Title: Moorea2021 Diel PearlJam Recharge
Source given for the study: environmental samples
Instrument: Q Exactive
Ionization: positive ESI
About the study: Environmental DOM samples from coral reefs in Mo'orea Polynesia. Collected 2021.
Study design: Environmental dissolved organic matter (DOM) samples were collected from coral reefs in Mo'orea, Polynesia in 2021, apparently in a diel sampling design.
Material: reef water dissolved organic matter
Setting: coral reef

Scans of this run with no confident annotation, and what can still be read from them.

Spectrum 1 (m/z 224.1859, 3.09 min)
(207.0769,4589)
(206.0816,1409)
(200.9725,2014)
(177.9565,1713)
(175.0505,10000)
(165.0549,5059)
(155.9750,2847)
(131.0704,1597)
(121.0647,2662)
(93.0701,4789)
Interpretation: Tentative composition C10H26NO4+. The call may need more than this one scan.

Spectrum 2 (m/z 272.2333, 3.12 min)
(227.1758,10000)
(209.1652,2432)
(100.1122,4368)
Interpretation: Tentative composition C14H30N3O2+. A better scan would help confirm this. (p = 0.73).
Assigned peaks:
227.1758 C12H23N2O2+ (C2H7N lost)
209.1652 C12H21N2O+ (C2H9NO lost)
100.1122 C6H14N+

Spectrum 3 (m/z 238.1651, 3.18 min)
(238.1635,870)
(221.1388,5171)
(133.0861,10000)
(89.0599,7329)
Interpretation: [M+NH4]+ of C10H20O5, probably 15-Crown-5, C1COCCOCCOCCOCCO1. (p = 0.72).
Structure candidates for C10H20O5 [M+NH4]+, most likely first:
15-Crown-5, C1COCCOCCOCCOCCO1 (72%)
not listed (28%)
Assigned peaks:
238.1635 C10H24NO5+ precursor
221.1388 C10H21O5+ (NH3 lost)
133.0861 C6H13O3+
89.0599 C4H9O2+
